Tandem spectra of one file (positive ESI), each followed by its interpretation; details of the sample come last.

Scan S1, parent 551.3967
131.0011: 5 | 149.0106: 4 C3H6N2O3P+ | 197.1177: 7 | 206.1230: 5 | 319.1928: 11 | 337.2043: 23 | 338.2070: 6 | 374.2563: 100 | 374.7590: 45 | 375.2597: 9 | 551.3974: 15 C31H56N2O4P+ (precursor)
Interpretation: Ion formula probably C31H56N2O4P+. Another ion of the same compound would help confirm this. Estimated probability 0.63. Elutes at 9.2 min.

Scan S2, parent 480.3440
84.0785: 2 C5H10N+ | 89.0597: 6 | 123.0514: 4 | 155.0069: 5 | 283.1734: 11 | 308.3313: 33 C21H42N+ | 309.3300: 5 | 326.3378: 6 C21H44NO+ | 327.3443: 2 | 406.3093: 5 C21H45NO4P+ (loss of C3H6O2) | 447.3440: 3 | 462.3259: 2 | 465.3747: 6 | 480.3450: 100 C24H51NO6P+ (precursor)
Interpretation: Ion formula probably C24H51NO6P+. Estimated probability 0.57. Elutes at 9.1 min.

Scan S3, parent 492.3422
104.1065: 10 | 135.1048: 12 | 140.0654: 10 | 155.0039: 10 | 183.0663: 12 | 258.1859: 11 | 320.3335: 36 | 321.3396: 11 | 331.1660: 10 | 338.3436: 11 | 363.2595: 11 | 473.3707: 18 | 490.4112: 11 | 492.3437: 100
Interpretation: Ion formula probably C25H51NO6P+. This scan alone may not settle the call. Elutes at 9.0 min.

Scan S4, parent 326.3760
121.1024: 1 | 186.2202: 10 C12H28N+ | 187.2232: 1 | 219.2067: 1 | 237.2203: 1 | 311.2573: 1 | 326.3762: 100 C22H48N+ (precursor)
Interpretation: [M]+ of C22H48N; a weak lead is Didecyl-dimethylammonium, CCCCCCCCCC[N+](C)(C)CCCCCCCCCC or something close to it. Estimated probability 0.64. Elutes at 8.7 min.
Chance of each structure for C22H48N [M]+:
- Didecyl-dimethylammonium, CCCCCCCCCC[N+](C)(C)CCCCCCCCCC, p=64%
- other, p=36%

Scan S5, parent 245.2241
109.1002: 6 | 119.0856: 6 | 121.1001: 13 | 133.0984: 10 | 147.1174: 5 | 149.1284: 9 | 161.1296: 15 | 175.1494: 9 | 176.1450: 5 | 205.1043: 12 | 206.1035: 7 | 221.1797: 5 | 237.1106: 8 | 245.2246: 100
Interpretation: Ion formula probably C18H29+. This scan alone may not settle the call. Elutes at 9.2 min.

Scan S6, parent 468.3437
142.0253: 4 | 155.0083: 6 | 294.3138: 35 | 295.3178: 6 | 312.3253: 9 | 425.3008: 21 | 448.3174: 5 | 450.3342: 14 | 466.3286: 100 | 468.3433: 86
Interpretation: Ion formula C23H51NO6P+; adduct and structure open. Elutes at 8.6 min.

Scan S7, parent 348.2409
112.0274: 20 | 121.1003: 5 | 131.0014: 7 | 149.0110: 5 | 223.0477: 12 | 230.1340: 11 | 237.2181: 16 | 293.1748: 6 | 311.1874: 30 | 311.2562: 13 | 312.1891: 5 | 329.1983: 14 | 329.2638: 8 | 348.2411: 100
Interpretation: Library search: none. Formula: undetermined. Elutes at 8.7 min.

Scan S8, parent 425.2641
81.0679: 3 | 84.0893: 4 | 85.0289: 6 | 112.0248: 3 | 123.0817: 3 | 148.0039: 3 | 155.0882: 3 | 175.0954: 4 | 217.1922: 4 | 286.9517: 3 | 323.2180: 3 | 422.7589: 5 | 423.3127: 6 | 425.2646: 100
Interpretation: Ion formula probably C25H38NaO4+. Another ion of the same compound would help confirm this. Elutes at 9.0 min.

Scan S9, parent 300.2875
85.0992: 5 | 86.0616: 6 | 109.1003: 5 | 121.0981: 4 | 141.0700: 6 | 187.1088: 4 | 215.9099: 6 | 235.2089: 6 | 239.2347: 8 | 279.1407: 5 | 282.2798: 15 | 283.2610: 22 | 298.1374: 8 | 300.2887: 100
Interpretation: Ion formula C18H38NO2+; adduct and structure open. Elutes at 8.9 min.

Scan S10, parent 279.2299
81.0697: 11 C6H9+ | 95.0856: 18 C7H11+ | 97.1017: 12 C7H13+ | 109.0987: 19 | 111.1153: 9 C8H15+ | 123.1156: 19 C9H15+ | 145.1010: 20 C11H13+ | 151.1116: 8 C10H15O+ | 179.1400: 7 | 195.1404: 7 | 223.1660: 16 C14H23O2+ (loss of C4H8) | 240.8699: 8 | 261.2267: 7 | 279.2309: 100 C18H31O2+ (precursor)
Interpretation: Ion formula probably C18H31O2+. Estimated probability 0.90. Elutes at 9.3 min.

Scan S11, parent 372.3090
81.0696: 14 C6H9+ | 95.0848: 13 C7H11+ | 109.1005: 12 C8H13+ | 121.1006: 9 C9H13+ | 123.1157: 15 C9H15+ | 131.0018: 18 | 161.1326: 9 C12H17+ | 245.2245: 43 C18H29+ | 263.2354: 100 C18H31O+ | 264.2387: 18 | 337.2027: 35 | 337.2715: 45 C21H37O3+ (loss of H2O + NH3) | 338.2740: 13 | 355.2834: 15 C21H39O4+ (loss of NH3)
Interpretation: Ion C21H42NO4+, likely [M+NH4]+ of C21H38O4; structure open. Estimated probability 0.97. Elutes at 9.1 min.

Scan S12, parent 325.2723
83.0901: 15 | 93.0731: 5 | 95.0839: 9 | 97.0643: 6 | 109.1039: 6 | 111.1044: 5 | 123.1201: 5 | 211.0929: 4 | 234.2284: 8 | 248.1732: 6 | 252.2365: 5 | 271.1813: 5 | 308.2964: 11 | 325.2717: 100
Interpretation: Ion formula C20H37O3+; adduct and structure open. This scan alone may not settle the call. Elutes at 9.2 min.

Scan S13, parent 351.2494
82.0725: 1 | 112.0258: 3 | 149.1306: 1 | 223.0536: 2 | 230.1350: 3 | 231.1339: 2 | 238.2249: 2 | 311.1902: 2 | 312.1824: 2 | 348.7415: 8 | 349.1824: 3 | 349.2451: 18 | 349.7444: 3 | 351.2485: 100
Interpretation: Ion formula C19H36NaO4+; adduct and structure open. Another ion of the same compound would help confirm this. Elutes at 8.7 min.

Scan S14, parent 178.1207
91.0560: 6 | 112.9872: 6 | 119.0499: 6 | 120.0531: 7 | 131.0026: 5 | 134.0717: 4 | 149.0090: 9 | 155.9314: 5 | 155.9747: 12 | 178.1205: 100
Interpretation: Ion formula C11H16NO+; adduct and structure open. This scan alone may not settle the call. Elutes at 8.9 min.

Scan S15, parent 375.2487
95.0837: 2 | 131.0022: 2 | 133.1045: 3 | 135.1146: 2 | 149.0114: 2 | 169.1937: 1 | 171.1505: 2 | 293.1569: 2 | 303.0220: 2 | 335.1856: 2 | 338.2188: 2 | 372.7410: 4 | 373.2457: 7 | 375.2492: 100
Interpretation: Ion formula probably C21H36NaO4+. This scan alone may not settle the call. Elutes at 8.6 min.

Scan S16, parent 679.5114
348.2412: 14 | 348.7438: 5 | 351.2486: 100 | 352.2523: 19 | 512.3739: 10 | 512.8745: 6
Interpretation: Likely the lipid MG 16:1 (C19H36O4, [2M+Na]+). Another ion of the same compound would help confirm this. Estimated probability 0.73. Elutes at 8.9 min.

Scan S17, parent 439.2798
85.0283: 4 C4H5O2+ | 127.0146: 11 C2H8O4P+ | 155.0080: 14 C3H8O5P+ | 183.0401: 61 C5H12O5P+ | 201.0493: 21 C5H14O6P+ | 313.2731: 100 C19H37O3+ | 314.2785: 14 | 337.2028: 11 | 421.2719: 36 C21H42O6P+ (loss of H2O) | 422.2687: 6 | 439.2790: 5 C21H44O7P+ (precursor)
Interpretation: [M+H]+ of C21H43O7P; a weak lead is CCCCCCCCCCCCCCCC(=O)OCC(O)COP(=O)(O)OCC or something close to it. Estimated probability 0.59. Elutes at 9.1 min.
Chance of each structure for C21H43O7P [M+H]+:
- CCCCCCCCCCCCCCCC(=O)OCC(O)COP(=O)(O)OCC, p=59%
- CCCCCCCCCCCCCCCC(=O)OCC(O)COP(=O)(OC)OC, p=9%
- other, p=32%

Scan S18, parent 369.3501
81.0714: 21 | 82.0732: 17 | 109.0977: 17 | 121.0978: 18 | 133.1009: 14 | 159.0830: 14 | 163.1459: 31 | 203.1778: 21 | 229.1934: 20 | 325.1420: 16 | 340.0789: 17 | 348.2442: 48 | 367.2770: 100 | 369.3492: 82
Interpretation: Ion formula C27H45+; adduct and structure open. This scan alone may not settle the call. Much of the strong signal is not assigned to this ion. Elutes at 8.9 min.

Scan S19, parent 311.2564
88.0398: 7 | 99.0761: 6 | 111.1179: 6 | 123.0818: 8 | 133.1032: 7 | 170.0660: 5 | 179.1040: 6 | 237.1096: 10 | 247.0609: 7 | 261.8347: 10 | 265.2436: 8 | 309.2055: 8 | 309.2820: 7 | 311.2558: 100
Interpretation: Ion formula C19H35O3+; adduct and structure open. This scan alone may not settle the call. Elutes at 8.7 min.

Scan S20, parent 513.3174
142.0249: 11 | 341.3036: 100 C21H41O3+ | 342.3060: 20 | 477.2985: 5 C24H46O7P+ (loss of 2 H2O) | 495.3055: 6 C24H48O8P+ (loss of H2O)
Interpretation: Likely the lipid LPG 18:0 (C24H49O9P, [M+H]+). Estimated probability 0.75. Elutes at 9.1 min.

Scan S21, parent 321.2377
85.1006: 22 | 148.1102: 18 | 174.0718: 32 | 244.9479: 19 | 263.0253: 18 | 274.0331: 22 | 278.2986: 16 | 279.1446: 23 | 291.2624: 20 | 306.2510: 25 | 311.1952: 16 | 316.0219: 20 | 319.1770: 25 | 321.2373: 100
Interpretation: Ion formula probably C20H33O3+. This scan alone may not settle the call. Much of the strong signal is not assigned to this ion. Elutes at 8.9 min.

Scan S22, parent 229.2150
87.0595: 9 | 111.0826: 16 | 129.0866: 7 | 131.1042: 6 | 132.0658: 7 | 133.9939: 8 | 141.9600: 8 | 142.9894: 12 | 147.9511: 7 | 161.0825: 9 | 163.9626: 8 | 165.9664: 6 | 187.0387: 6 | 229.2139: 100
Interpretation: Ion formula C14H29O2+; adduct and structure open. This scan alone may not settle the call. Elutes at 9.3 min.

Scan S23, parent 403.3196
107.0853: 5 C8H11+ | 135.1130: 11 | 145.1034: 6 | 147.1179: 7 | 157.0960: 6 | 159.1146: 4 C12H15+ | 161.1312: 9 C12H17+ | 189.1584: 6 | 201.1645: 5 C15H21+ | 215.1754: 5 | 339.2650: 8 C24H35O+ (loss of C2H8O2) | 339.2973: 9 | 385.3093: 100 C26H41O2+ (loss of H2O) | 386.3157: 22
Interpretation: Ion formula C26H43O3+; adduct and structure open. This scan alone may not settle the call. Estimated probability 0.97. Elutes at 8.6 min.

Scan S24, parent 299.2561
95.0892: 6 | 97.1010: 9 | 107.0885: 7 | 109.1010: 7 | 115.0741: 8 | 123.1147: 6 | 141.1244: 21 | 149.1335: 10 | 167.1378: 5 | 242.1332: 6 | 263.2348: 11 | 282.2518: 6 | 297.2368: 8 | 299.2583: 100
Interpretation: Ion formula probably C18H35O3+. Elutes at 8.8 min.

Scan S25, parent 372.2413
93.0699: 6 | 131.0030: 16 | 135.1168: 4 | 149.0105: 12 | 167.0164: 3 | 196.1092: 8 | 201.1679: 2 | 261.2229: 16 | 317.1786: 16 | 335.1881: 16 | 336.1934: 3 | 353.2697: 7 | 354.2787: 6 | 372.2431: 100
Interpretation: Ion formula probably C23H35NOP+. Possibly formed in the source. Elutes at 8.6 min.

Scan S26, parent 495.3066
81.0705: 9 C6H9+ | 95.0839: 7 C7H11+ | 97.0986: 7 | 98.9836: 34 H4O4P+ | 140.0670: 11 | 155.0091: 100 C3H8O5P+ | 156.0119: 7 | 173.0203: 36 C3H10O6P+ | 229.0461: 66 | 247.0566: 14 | 249.2566: 7 C18H33+ | 327.1969: 8 | 327.2876: 10 C20H39O3+ | 495.3092: 82 C24H48O8P+ (precursor)
Interpretation: Ion C24H48O8P+, likely [M+H]+ of C24H47O8P; structure open. Estimated probability 0.93. Elutes at 8.6 min.

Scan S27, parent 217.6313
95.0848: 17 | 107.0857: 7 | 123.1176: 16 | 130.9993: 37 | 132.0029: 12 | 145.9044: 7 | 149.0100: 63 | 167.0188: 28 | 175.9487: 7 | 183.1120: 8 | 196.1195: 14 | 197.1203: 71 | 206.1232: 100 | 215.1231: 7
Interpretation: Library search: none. Formula: undetermined. Elutes at 9.1 min.

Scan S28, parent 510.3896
86.0954: 8 C5H12N+ | 104.1065: 49 C5H14NO+ | 105.1121: 6 | 124.9989: 13 C2H6O4P+ | 155.0099: 10 C3H8O5P+ | 181.0210: 12 | 184.0728: 44 | 185.0712: 5 | 240.1019: 5 | 338.3045: 7 | 339.3062: 5 | 348.2419: 6 | 508.3752: 84 | 510.3909: 100 C26H57NO6P+ (precursor)
Interpretation: Ion formula C26H57NO6P+; adduct and structure open. Likely class: Glycerophospholipids. Estimated probability 1.00. Elutes at 8.8 min.

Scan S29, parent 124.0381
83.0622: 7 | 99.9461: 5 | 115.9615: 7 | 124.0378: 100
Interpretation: Ion formula probably C6H6NO2+. This scan alone may not settle the call. Elutes at 8.9 min.

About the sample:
Source: Mus musculus
Mass spectrometer: maXis
Preparation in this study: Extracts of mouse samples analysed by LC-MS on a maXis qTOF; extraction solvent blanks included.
Model: MUP-uPA
Genotype: wild type
Study: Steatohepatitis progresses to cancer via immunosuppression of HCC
